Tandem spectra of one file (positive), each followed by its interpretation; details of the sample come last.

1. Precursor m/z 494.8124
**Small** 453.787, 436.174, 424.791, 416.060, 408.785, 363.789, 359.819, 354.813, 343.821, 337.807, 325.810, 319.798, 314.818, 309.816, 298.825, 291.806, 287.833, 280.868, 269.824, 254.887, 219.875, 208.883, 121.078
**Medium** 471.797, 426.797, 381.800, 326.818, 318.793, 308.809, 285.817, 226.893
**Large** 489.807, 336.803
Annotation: Reads as inorganic or metal-containing ion. Confidence 0.80. Retention 503 s.

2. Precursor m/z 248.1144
**Small** 207.088 [C9H11N4O2+ (C2H3N lost)], 165.077 [C7H9N4O+ (C4H5NO lost)], 125.960, 122.071 [C6H8N3+ (C5H6N2O2 lost)], 120.055 [C6H6N3+ (C5H8N2O2 lost)], 112.087 [C5H10N3+ (C6H4N2O2 lost)], 95.061 [C5H7N2+ (C6H7N3O2 lost)], 83.061, 79.932, 79.872
**Medium** 220.120 [C10H14N5O+ (CO lost)], 202.109 [C10H12N5+ (CH2O2 lost)]
**Large** 179.093 [C8H11N4O+ (C3H3NO lost)], 161.082 [C8H9N4+ (C3H5NO2 lost)], 137.082 [C6H9N4+ (C5H5NO2 lost)]
Annotation: Tentative composition C11H14N5O2+. Confidence 0.61. Retention 504 s.

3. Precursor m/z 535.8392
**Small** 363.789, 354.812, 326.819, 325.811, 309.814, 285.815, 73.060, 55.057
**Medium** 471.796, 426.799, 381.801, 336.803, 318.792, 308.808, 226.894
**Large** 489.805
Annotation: Reads as inorganic or metal-containing ion. Confidence 0.80. Retention 505 s.

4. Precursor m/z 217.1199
**Small** 202.108, 176.106, 176.103, 173.082 [C9H9N4+ (CH4N2 lost)], 161.082 [C8H9N4+ (C2H4N2 lost)], 159.067 [C8H7N4+ (C2H6N2 lost)], 152.848, 151.098 [C7H11N4+ (C3H2N2 lost)], 150.971, 148.956, 137.082 [C6H9N4+ (C4H4N2 lost)], 136.074, 135.077, 133.076 [C8H9N2+ (C2H4N4 lost)], 122.071 [C6H8N3+ (C4H5N3 lost)], 109.076 [C6H9N2+ (C4H4N4 lost)], 108.056 [C5H6N3+ (C5H7N3 lost)], 107.061 [C6H7N2+ (C4H6N4 lost)], 95.061 [C5H7N2+ (C5H6N4 lost)], 93.045 [C5H5N2+ (C5H8N4 lost)], 83.061 [C4H7N2+ (C6H6N4 lost)], 61.011, 60.056
**Medium** 200.093 [C10H10N5+ (NH3 lost)], 190.109 [C9H12N5+ (HCN lost)], 177.101, 176.093 [C8H10N5+ (C2H3N lost)], 158.071 [C9H8N3+ (CH5N3 lost)], 149.082 [C7H9N4+ (C3H4N2 lost)], 135.067 [C6H7N4+ (C4H6N2 lost)], 134.071 [C7H8N3+ (C3H5N3 lost)], 111.079, 110.071 [C5H8N3+ (C5H5N3 lost)], 81.045 [C4H5N2+ (C6H8N4 lost)]
**Large** 217.120 [precursor], 175.098 [C9H11N4+ (CH2N2 lost)]
Annotation: Tentative composition C10H13N6+. Confidence 0.74. Retention 505 s.

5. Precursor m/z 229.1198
**Small** 212.093 [C11H10N5+ (NH3 lost)], 188.104, 187.083, 186.078 [C9H8N5+ (C2H5N lost)], 174.077 [C8H8N5+ (C3H5N lost)], 173.082 [C9H9N4+ (C2H4N2 lost)], 160.951, 153.936, 148.087 [C8H10N3+ (C3H3N3 lost)], 148.074, 147.078, 146.071 [C8H8N3+ (C3H5N3 lost)], 134.071 [C7H8N3+ (C4H5N3 lost)], 124.087 [C6H10N3+ (C5H3N3 lost)], 124.051, 122.071 [C6H8N3+ (C5H5N3 lost)], 109.076 [C6H9N2+ (C5H4N4 lost)], 106.052, 83.061 [C4H7N2+ (C7H6N4 lost)]
**Medium** 202.109 [C10H12N5+ (HCN lost)], 189.101, 187.097 [C10H11N4+ (CH2N2 lost)], 161.082 [C8H9N4+ (C3H4N2 lost)], 149.082 [C7H9N4+ (C4H4N2 lost)], 120.056 [C6H6N3+ (C5H7N3 lost)], 110.071 [C5H8N3+ (C6H5N3 lost)], 106.040 [C5H4N3+ (C6H9N3 lost)], 81.045 [C4H5N2+ (C7H8N4 lost)]
**Large** 229.120 [precursor], 188.092 [C9H10N5+ (C2H3N lost)], 147.067 [C7H7N4+ (C4H6N2 lost)]
Annotation: Tentative composition C11H13N6+. Confidence 0.57. Retention 505 s.

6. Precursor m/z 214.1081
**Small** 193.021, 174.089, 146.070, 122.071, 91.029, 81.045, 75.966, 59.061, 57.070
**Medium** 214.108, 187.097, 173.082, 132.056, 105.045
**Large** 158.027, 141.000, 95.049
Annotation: Tentative composition C11H12N5+. Retention 505 s.

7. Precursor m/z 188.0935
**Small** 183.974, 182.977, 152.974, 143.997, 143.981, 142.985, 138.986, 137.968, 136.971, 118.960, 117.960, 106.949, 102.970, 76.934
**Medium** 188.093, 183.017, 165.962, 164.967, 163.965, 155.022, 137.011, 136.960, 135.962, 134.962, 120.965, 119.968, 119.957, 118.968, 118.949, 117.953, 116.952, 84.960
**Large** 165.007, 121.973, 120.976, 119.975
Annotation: Ion formula C9H10N5+; adduct and structure open. A better scan would help confirm this. Much of the strong signal is not assigned to this ion. Retention 506 s.

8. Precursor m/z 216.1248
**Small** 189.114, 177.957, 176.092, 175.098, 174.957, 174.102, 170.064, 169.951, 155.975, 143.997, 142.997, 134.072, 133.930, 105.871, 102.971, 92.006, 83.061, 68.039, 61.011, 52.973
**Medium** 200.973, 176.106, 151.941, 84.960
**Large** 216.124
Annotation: Ion formula C11H14N5+; adduct and structure open. A better scan would help confirm this. Retention 506 s.

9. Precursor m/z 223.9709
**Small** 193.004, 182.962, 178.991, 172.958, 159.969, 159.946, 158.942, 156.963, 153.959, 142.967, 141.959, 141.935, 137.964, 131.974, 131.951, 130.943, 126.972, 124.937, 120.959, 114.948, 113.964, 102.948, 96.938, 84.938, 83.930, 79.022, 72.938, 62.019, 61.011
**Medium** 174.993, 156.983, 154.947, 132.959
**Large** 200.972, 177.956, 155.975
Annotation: Reads as inorganic or metal-containing ion. Confidence 0.80. Retention 507 s.

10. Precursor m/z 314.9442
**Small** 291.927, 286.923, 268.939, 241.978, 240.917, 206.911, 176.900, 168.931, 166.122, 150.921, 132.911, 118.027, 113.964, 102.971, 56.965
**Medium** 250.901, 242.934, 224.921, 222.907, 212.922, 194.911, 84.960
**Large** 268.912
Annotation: Reads as inorganic or metal-containing ion. Confidence 0.80. Retention 509 s.

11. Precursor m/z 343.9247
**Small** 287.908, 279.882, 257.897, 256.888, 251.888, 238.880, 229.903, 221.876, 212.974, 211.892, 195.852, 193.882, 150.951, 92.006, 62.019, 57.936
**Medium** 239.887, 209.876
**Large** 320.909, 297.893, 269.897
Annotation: Reads as inorganic or metal-containing ion. Confidence 0.80. Retention 509 s.

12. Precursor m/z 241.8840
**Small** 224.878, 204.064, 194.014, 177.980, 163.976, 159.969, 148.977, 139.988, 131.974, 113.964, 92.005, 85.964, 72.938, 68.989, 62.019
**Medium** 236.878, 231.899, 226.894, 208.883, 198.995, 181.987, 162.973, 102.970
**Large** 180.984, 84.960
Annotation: Reads as inorganic or metal-containing ion. Confidence 0.80. Retention 510 s.

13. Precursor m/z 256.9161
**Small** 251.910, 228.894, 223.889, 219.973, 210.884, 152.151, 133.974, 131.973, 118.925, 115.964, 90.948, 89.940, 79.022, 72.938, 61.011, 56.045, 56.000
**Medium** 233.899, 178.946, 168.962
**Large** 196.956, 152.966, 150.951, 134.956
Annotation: Reads as inorganic or metal-containing ion. Confidence 0.80. Retention 511 s.

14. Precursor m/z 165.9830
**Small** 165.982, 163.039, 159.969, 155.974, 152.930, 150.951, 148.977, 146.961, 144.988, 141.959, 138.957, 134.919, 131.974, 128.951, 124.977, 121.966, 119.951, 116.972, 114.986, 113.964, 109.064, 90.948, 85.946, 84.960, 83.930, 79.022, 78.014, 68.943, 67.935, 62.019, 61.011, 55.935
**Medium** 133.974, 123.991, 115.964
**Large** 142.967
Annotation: Reads as inorganic or metal-containing ion. A better scan would help confirm this. Confidence 0.78. Retention 511 s.

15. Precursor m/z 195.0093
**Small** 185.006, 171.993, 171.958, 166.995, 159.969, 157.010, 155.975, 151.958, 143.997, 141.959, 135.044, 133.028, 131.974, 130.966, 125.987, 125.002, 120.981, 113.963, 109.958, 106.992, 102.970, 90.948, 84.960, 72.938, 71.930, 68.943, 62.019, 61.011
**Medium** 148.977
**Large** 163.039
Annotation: Probably not a sample metabolite as such: calcium adduct ion, CaC9H8ONa+. Confidence 0.70. Retention 512 s.

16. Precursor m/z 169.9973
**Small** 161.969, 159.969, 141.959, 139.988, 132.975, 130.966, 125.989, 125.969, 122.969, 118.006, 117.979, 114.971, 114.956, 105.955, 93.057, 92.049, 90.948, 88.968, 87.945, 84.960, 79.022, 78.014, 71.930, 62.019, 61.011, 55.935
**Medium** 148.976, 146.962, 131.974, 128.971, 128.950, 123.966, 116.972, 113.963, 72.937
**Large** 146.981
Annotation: Reads as inorganic or metal-containing ion. Confidence 0.80. Retention 512 s.

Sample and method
Instrument: LTQ Orbitrap
Preparation in this study: Purified compounds analysed on an LTQ Orbitrap in positive mode.
Sample: run type: standard; method: LTQ Orbitrap, positive mode; material: purified plant natural compounds
Project: MSMS-Chooser-[PF077-STDS-01]
Repository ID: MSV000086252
